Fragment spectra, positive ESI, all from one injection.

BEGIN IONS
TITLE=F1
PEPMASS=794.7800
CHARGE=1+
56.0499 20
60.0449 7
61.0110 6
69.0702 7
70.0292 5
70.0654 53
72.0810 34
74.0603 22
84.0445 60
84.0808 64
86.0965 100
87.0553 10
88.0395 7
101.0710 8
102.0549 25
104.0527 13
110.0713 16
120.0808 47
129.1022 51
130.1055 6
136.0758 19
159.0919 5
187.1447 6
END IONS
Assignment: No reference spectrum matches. Formula: undetermined. Low-mass fragments fit 159.0919 C10H11N2+, 136.0758 C8H10NO+, 129.1022 C6H13N2O+, 120.0808 C8H10N+, 110.0713 C5H8N3+, 102.0549 C4H8NO2+, 101.0710 C4H9N2O+, 88.0395 C3H6NO2+, 87.0553 C3H7N2O+, 86.0965 C5H12N+, 84.0808 C5H10N+, 84.0445 C4H6NO+, 74.0603 C3H8NO+, 72.0810 C4H10N+, 70.0654 C4H8N+, 70.0292 C3H4NO+, 69.0702 C5H9+, 60.0449 C2H6NO+, 56.0499 C3H6N+. Often a marker: 136.0758 (tyrosine immonium), 120.0808 (phenylalanine immonium), 110.0713 (histidine immonium); isomers are possible. Retention time: 257 s.

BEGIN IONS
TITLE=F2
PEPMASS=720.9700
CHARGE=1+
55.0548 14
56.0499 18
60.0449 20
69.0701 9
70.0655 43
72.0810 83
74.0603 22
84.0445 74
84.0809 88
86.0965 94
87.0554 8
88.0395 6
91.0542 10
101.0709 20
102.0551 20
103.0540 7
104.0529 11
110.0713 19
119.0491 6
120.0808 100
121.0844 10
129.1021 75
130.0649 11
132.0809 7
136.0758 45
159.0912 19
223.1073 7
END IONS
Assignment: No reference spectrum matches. Formula: undetermined. Low-mass fragments fit 159.0912 C10H11N2+, 136.0758 C8H10NO+, 132.0809 C9H10N+, 130.0649 C9H8N+, 129.1021 C6H13N2O+, 120.0808 C8H10N+, 110.0713 C5H8N3+, 103.0540 C8H7+, 102.0551 C4H8NO2+, 101.0709 C4H9N2O+, 91.0542 C7H7+, 88.0395 C3H6NO2+, 87.0554 C3H7N2O+, 86.0965 C5H12N+, 84.0809 C5H10N+, 84.0445 C4H6NO+, 74.0603 C3H8NO+, 72.0810 C4H10N+, 70.0655 C4H8N+, 69.0701 C5H9+, 60.0449 C2H6NO+, 56.0499 C3H6N+, 55.0548 C4H7+. Often a marker: 159.0912 (tryptophan immonium), 136.0758 (tyrosine immonium), 120.0808 (phenylalanine immonium); isomers are possible. Retention time: 241 s.

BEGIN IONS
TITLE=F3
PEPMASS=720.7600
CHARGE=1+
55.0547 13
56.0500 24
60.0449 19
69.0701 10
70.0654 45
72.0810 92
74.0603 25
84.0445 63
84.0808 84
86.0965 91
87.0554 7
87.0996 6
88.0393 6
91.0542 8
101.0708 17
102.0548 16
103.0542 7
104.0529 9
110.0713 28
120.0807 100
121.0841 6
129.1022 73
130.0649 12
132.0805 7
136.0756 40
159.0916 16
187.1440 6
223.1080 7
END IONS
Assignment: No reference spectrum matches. Formula candidates: C48H98NO2+, score 0.74. If C48H98NO2+: main product ions: 91.0542 C7H7+, 69.0701 C5H9+, 55.0547 C4H7+. Retention time: 243 s.

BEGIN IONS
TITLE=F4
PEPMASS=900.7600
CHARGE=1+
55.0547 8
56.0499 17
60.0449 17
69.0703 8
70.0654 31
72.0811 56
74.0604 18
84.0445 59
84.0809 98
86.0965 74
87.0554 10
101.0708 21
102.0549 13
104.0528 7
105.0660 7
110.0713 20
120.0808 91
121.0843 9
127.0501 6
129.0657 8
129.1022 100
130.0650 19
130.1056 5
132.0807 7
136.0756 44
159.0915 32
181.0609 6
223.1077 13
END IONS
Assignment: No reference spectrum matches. Formula: undetermined. Low-mass fragments fit 159.0915 C10H11N2+, 136.0756 C8H10NO+, 132.0807 C9H10N+, 130.0650 C9H8N+, 129.1022 C6H13N2O+, 129.0657 C5H9N2O2+, 127.0501 C5H7N2O2+, 120.0808 C8H10N+, 110.0713 C5H8N3+, 105.0660 C3H9N2O2+, 102.0549 C4H8NO2+, 101.0708 C4H9N2O+, 87.0554 C3H7N2O+, 86.0965 C5H12N+, 84.0809 C5H10N+, 84.0445 C4H6NO+, 74.0604 C3H8NO+, 72.0811 C4H10N+, 70.0654 C4H8N+, 69.0703 C5H9+, 60.0449 C2H6NO+, 56.0499 C3H6N+, 55.0547 C4H7+. Often a marker: 159.0915 (tryptophan immonium), 136.0756 (tyrosine immonium), 130.0650 (indole methylene); isomers are possible. Retention time: 246 s.

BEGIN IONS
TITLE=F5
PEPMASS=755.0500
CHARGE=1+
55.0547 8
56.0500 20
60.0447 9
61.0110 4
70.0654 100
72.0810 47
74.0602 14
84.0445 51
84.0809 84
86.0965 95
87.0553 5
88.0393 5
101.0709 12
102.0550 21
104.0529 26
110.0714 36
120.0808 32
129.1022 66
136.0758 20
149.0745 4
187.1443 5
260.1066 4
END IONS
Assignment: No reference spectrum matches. Formula: undetermined. Low-mass fragments fit 136.0758 C8H10NO+, 129.1022 C6H13N2O+, 120.0808 C8H10N+, 110.0714 C5H8N3+, 102.0550 C4H8NO2+, 101.0709 C4H9N2O+, 86.0965 C5H12N+, 84.0809 C5H10N+, 84.0445 C4H6NO+, 74.0602 C3H8NO+, 72.0810 C4H10N+, 70.0654 C4H8N+, 60.0447 C2H6NO+, 56.0500 C3H6N+, 55.0547 C4H7+. Often a marker: 136.0758 (tyrosine immonium), 120.0808 (phenylalanine immonium), 110.0714 (histidine immonium); isomers are possible. Retention time: 242 s.

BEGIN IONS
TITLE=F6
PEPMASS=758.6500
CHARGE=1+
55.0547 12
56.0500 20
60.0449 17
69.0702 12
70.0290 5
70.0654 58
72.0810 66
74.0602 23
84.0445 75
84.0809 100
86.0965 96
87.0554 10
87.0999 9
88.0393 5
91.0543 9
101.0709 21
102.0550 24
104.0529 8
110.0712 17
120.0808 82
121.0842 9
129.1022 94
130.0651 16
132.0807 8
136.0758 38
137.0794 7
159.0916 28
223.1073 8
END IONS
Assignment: Best ion formula, uncertain: C44H88NO8+. This ion alone may not settle the call. (p = 0.52). Retention time: 248 s.
Peaks:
- 136.0758 = C8H10NO+
- 132.0807 = C9H10N+
- 130.0651 = C9H8N+
- 120.0808 = C8H10N+
- 102.0550 = C4H8NO2+
- 91.0543 = C7H7+
- 88.0393 = C3H6NO2+
- 86.0965 = C5H12N+
- 84.0809 = C5H10N+
- 84.0445 = C4H6NO+
- 74.0602 = C3H8NO+
- 72.0810 = C4H10N+
- 70.0654 = C4H8N+
- 70.0290 = C3H4NO+
- 69.0702 = C5H9+
- 60.0449 = C2H6NO+
- 56.0500 = C3H6N+
- 55.0547 = C4H7+

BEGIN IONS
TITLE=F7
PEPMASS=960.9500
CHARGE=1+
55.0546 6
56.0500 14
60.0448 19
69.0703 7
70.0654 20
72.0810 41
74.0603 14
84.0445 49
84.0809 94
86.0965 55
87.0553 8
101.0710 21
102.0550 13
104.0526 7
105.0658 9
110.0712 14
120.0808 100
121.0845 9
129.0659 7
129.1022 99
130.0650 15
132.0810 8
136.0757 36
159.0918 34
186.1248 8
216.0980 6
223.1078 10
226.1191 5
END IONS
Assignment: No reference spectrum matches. Formula: undetermined. Low-mass fragments fit 159.0918 C10H11N2+, 136.0757 C8H10NO+, 132.0810 C9H10N+, 130.0650 C9H8N+, 129.1022 C6H13N2O+, 129.0659 C5H9N2O2+, 120.0808 C8H10N+, 110.0712 C5H8N3+, 105.0658 C3H9N2O2+, 102.0550 C4H8NO2+, 101.0710 C4H9N2O+, 87.0553 C3H7N2O+, 86.0965 C5H12N+, 84.0809 C5H10N+, 84.0445 C4H6NO+, 74.0603 C3H8NO+, 72.0810 C4H10N+, 70.0654 C4H8N+, 69.0703 C5H9+, 60.0448 C2H6NO+, 56.0500 C3H6N+, 55.0546 C4H7+. Often a marker: 159.0918 (tryptophan immonium), 136.0757 (tyrosine immonium), 120.0808 (phenylalanine immonium); isomers are possible. Retention time: 241 s.

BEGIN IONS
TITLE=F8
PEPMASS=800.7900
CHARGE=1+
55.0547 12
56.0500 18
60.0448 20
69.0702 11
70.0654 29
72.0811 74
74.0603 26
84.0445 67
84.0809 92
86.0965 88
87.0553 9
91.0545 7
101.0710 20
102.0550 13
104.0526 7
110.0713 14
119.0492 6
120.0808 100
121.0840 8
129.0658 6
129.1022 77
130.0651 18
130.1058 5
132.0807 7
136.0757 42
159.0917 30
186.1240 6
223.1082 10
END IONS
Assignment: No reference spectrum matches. Formula: undetermined. Low-mass fragments fit 159.0917 C10H11N2+, 136.0757 C8H10NO+, 132.0807 C9H10N+, 130.0651 C9H8N+, 129.1022 C6H13N2O+, 129.0658 C5H9N2O2+, 120.0808 C8H10N+, 110.0713 C5H8N3+, 102.0550 C4H8NO2+, 101.0710 C4H9N2O+, 91.0545 C7H7+, 87.0553 C3H7N2O+, 86.0965 C5H12N+, 84.0809 C5H10N+, 84.0445 C4H6NO+, 74.0603 C3H8NO+, 72.0811 C4H10N+, 70.0654 C4H8N+, 69.0702 C5H9+, 60.0448 C2H6NO+, 56.0500 C3H6N+, 55.0547 C4H7+. Often a marker: 159.0917 (tryptophan immonium), 136.0757 (tyrosine immonium), 130.0651 (indole methylene); isomers are possible. Retention time: 244 s.

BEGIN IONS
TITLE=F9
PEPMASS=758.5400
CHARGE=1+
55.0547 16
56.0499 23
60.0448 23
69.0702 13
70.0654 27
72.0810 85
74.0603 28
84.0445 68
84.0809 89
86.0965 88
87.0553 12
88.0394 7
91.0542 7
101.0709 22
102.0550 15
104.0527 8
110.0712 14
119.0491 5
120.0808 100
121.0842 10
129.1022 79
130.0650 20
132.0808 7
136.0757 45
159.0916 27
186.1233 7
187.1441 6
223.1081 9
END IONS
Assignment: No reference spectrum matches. Formula: undetermined. Low-mass fragments fit 159.0916 C10H11N2+, 136.0757 C8H10NO+, 132.0808 C9H10N+, 130.0650 C9H8N+, 129.1022 C6H13N2O+, 120.0808 C8H10N+, 110.0712 C5H8N3+, 102.0550 C4H8NO2+, 101.0709 C4H9N2O+, 91.0542 C7H7+, 88.0394 C3H6NO2+, 87.0553 C3H7N2O+, 86.0965 C5H12N+, 84.0809 C5H10N+, 84.0445 C4H6NO+, 74.0603 C3H8NO+, 72.0810 C4H10N+, 70.0654 C4H8N+, 69.0702 C5H9+, 60.0448 C2H6NO+, 56.0499 C3H6N+, 55.0547 C4H7+. Often a marker: 159.0916 (tryptophan immonium), 136.0757 (tyrosine immonium), 130.0650 (indole methylene); isomers are possible. Retention time: 241 s.

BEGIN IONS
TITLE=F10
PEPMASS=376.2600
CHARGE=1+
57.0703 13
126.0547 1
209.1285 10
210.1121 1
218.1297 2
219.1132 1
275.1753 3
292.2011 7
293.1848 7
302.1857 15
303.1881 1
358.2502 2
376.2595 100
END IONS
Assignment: Likely CC(C)(C)C(=O)Nc1cc(NC(=O)C(C)(C)C)cc(NC(=O)C(C)(C)C)c1 (C21H33N3O3, [M+H]+). Likely class: Benzene and substituted derivatives. (p = 0.75). Retention time: 313 s.
Chance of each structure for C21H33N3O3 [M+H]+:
- CC(C)(C)C(=O)Nc1cc(NC(=O)C(C)(C)C)cc(NC(=O)C(C)(C)C)c1 (0.75)
- something else (0.25)
Peaks:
- 376.2595 = C21H34N3O3+ (precursor)
- 358.2502 = C21H32N3O2+ (H2O lost)
- 302.1857 = C17H24N3O2+ (C4H10O lost)
- 292.2011 = C16H26N3O2+ (*Nc1cc(NC(=O)C(C)(C)C)cc(NC(=O)C(C)(C)C)c1)
- 275.1753 = C16H23N2O2+ (*c1cc(NC(=O)C(C)(C)C)cc(NC(=O)C(C)(C)C)c1)
- 219.1132 = C12H15N2O2+
- 218.1297 = C12H16N3O+
- 210.1121 = C11H16NO3+
- 209.1285 = C11H17N2O2+
- 126.0547 = C6H8NO2+
- 57.0703 = C4H9+ (*C(C)(C)C)

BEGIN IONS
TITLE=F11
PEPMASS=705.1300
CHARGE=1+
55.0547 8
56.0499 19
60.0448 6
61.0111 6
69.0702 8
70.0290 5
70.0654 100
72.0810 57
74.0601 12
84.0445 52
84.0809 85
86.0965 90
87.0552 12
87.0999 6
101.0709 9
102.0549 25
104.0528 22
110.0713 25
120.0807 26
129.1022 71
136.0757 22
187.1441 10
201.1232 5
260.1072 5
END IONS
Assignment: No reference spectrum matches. Formula: undetermined. Low-mass fragments fit 136.0757 C8H10NO+, 129.1022 C6H13N2O+, 120.0807 C8H10N+, 110.0713 C5H8N3+, 102.0549 C4H8NO2+, 101.0709 C4H9N2O+, 87.0552 C3H7N2O+, 86.0965 C5H12N+, 84.0809 C5H10N+, 84.0445 C4H6NO+, 74.0601 C3H8NO+, 72.0810 C4H10N+, 70.0654 C4H8N+, 70.0290 C3H4NO+, 69.0702 C5H9+, 60.0448 C2H6NO+, 56.0499 C3H6N+, 55.0547 C4H7+. Often a marker: 136.0757 (tyrosine immonium), 120.0807 (phenylalanine immonium), 110.0713 (histidine immonium); isomers are possible. Retention time: 258 s.

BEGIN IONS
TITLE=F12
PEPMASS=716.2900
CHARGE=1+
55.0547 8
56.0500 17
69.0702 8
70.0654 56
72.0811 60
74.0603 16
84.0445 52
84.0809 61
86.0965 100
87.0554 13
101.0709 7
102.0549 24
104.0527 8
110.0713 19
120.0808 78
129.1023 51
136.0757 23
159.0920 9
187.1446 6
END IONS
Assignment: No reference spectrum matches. Formula: undetermined. Low-mass fragments fit 159.0920 C10H11N2+, 136.0757 C8H10NO+, 129.1023 C6H13N2O+, 120.0808 C8H10N+, 110.0713 C5H8N3+, 102.0549 C4H8NO2+, 101.0709 C4H9N2O+, 87.0554 C3H7N2O+, 86.0965 C5H12N+, 84.0809 C5H10N+, 84.0445 C4H6NO+, 74.0603 C3H8NO+, 72.0811 C4H10N+, 70.0654 C4H8N+, 69.0702 C5H9+, 56.0500 C3H6N+, 55.0547 C4H7+. Often a marker: 136.0757 (tyrosine immonium), 120.0808 (phenylalanine immonium), 110.0713 (histidine immonium); isomers are possible. Retention time: 251 s.

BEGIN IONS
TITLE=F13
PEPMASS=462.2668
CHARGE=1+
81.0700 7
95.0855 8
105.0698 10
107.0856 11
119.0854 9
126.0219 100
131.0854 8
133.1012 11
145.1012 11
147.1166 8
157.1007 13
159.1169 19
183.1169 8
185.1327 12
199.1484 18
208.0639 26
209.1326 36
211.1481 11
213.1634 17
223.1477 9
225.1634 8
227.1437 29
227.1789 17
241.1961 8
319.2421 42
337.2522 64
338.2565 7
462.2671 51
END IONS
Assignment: Best ion formula, uncertain: C26H40NO4S+. (p = 0.64). Retention time: 249 s.
Peaks:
- 462.2671 = C26H40NO4S+ (precursor)
- 337.2522 = C24H33O+
- 319.2421 = C24H31+
- 241.1961 = C18H25+
- 227.1789 = C17H23+
- 227.1437 = C16H19O+
- 225.1634 = C17H21+
- 223.1477 = C17H19+
- 213.1634 = C16H21+
- 211.1481 = C16H19+
- 209.1326 = C16H17+
- 208.0639 = C7H14NO4S+
- 199.1484 = C15H19+
- 185.1327 = C14H17+
- 183.1169 = C14H15+
- 159.1169 = C12H15+
- 157.1007 = C12H13+
- 147.1166 = C11H15+
- 145.1012 = C11H13+
- 133.1012 = C10H13+
- 131.0854 = C10H11+
- 126.0219 = C2H8NO3S+
- 119.0854 = C9H11+
- 107.0856 = C8H11+
- 105.0698 = C8H9+
- 95.0855 = C7H11+
- 81.0700 = C6H9+

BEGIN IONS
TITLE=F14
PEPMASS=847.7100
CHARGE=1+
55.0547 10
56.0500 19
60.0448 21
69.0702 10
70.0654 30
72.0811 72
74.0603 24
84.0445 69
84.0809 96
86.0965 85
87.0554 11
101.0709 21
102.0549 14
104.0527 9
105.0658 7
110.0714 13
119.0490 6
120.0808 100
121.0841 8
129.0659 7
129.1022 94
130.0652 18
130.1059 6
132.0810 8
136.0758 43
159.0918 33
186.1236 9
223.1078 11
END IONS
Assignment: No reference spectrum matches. Formula: undetermined. Low-mass fragments fit 159.0918 C10H11N2+, 136.0758 C8H10NO+, 132.0810 C9H10N+, 130.0652 C9H8N+, 129.1022 C6H13N2O+, 129.0659 C5H9N2O2+, 120.0808 C8H10N+, 110.0714 C5H8N3+, 105.0658 C3H9N2O2+, 102.0549 C4H8NO2+, 101.0709 C4H9N2O+, 87.0554 C3H7N2O+, 86.0965 C5H12N+, 84.0809 C5H10N+, 84.0445 C4H6NO+, 74.0603 C3H8NO+, 72.0811 C4H10N+, 70.0654 C4H8N+, 69.0702 C5H9+, 60.0448 C2H6NO+, 56.0500 C3H6N+, 55.0547 C4H7+. Often a marker: 159.0918 (tryptophan immonium), 136.0758 (tyrosine immonium), 130.0652 (indole methylene); isomers are possible. Retention time: 244 s.

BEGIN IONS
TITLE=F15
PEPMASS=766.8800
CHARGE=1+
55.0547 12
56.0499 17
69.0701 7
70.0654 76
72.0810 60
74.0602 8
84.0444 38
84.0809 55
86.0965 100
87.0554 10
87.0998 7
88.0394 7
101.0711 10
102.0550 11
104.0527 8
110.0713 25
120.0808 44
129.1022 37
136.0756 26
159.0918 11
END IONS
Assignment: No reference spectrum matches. Formula: undetermined. Low-mass fragments fit 159.0918 C10H11N2+, 136.0756 C8H10NO+, 129.1022 C6H13N2O+, 120.0808 C8H10N+, 110.0713 C5H8N3+, 102.0550 C4H8NO2+, 101.0711 C4H9N2O+, 88.0394 C3H6NO2+, 87.0554 C3H7N2O+, 86.0965 C5H12N+, 84.0809 C5H10N+, 84.0444 C4H6NO+, 74.0602 C3H8NO+, 72.0810 C4H10N+, 70.0654 C4H8N+, 69.0701 C5H9+, 56.0499 C3H6N+, 55.0547 C4H7+. Often a marker: 136.0756 (tyrosine immonium), 120.0808 (phenylalanine immonium), 110.0713 (histidine immonium); isomers are possible. Retention time: 299 s.

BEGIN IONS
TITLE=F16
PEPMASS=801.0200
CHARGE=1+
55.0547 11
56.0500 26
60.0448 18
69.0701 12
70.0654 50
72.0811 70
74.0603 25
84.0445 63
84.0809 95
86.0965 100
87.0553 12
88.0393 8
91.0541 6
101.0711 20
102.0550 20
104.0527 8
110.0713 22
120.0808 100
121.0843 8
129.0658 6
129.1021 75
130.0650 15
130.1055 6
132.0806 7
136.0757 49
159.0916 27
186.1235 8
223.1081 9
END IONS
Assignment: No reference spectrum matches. Formula: undetermined. Low-mass fragments fit 159.0916 C10H11N2+, 136.0757 C8H10NO+, 132.0806 C9H10N+, 130.0650 C9H8N+, 129.1021 C6H13N2O+, 129.0658 C5H9N2O2+, 120.0808 C8H10N+, 110.0713 C5H8N3+, 102.0550 C4H8NO2+, 101.0711 C4H9N2O+, 91.0541 C7H7+, 88.0393 C3H6NO2+, 87.0553 C3H7N2O+, 86.0965 C5H12N+, 84.0809 C5H10N+, 84.0445 C4H6NO+, 74.0603 C3H8NO+, 72.0811 C4H10N+, 70.0654 C4H8N+, 69.0701 C5H9+, 60.0448 C2H6NO+, 56.0500 C3H6N+, 55.0547 C4H7+. Often a marker: 159.0916 (tryptophan immonium), 136.0757 (tyrosine immonium), 120.0808 (phenylalanine immonium); isomers are possible. Retention time: 248 s.

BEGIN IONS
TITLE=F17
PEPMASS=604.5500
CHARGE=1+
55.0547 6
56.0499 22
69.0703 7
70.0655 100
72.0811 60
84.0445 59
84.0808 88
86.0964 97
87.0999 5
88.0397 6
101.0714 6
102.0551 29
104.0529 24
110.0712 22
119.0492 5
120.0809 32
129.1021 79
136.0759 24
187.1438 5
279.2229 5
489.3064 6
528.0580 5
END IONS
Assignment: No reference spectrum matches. Formula candidates: C35H74NO6+, score 0.52. If C35H74NO6+: main product ions: 119.0492 C8H7O+, 69.0703 C5H9+, 55.0547 C4H7+. Retention time: 240 s.

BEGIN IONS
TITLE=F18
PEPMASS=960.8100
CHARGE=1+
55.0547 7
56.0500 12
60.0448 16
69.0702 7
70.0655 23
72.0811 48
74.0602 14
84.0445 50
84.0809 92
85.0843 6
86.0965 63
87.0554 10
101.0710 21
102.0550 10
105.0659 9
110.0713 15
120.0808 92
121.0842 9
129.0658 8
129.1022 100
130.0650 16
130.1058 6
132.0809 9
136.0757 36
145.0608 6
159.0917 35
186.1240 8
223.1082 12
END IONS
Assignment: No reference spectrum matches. Formula: undetermined. Low-mass fragments fit 159.0917 C10H11N2+, 145.0608 C5H9N2O3+, 136.0757 C8H10NO+, 132.0809 C9H10N+, 130.0650 C9H8N+, 129.1022 C6H13N2O+, 129.0658 C5H9N2O2+, 120.0808 C8H10N+, 110.0713 C5H8N3+, 105.0659 C3H9N2O2+, 102.0550 C4H8NO2+, 101.0710 C4H9N2O+, 87.0554 C3H7N2O+, 86.0965 C5H12N+, 84.0809 C5H10N+, 84.0445 C4H6NO+, 74.0602 C3H8NO+, 72.0811 C4H10N+, 70.0655 C4H8N+, 69.0702 C5H9+, 60.0448 C2H6NO+, 56.0500 C3H6N+, 55.0547 C4H7+. Often a marker: 159.0917 (tryptophan immonium), 136.0757 (tyrosine immonium), 130.0650 (indole methylene); isomers are possible. Retention time: 244 s.

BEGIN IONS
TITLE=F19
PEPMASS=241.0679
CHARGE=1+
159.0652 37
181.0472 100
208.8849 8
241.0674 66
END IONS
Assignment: Likely triacetin, CC(=O)OCC(COC(C)=O)OC(C)=O (C9H14O6, [M+Na]+). (p = 0.90). Retention time: 259 s.
Chance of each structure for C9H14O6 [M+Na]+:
- triacetin, CC(=O)OCC(COC(C)=O)OC(C)=O (0.90)
- something else (0.10)
Peaks:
- 241.0674 = C9H14NaO6+ (precursor)
- 181.0472 = C7H10NaO4+ (C2H4O2 lost)
- 159.0652 = C7H11O4+ (C2H3NaO2 lost)

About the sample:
Organism: Mus musculus
Mass spectrometer: Q Exactive
Run details: material: ileum; method: reverse phase C18, positive ESI, Q Exactive; extract: methanol-water (1:1)
Study: ABX 3D Mouse Plates 1-16
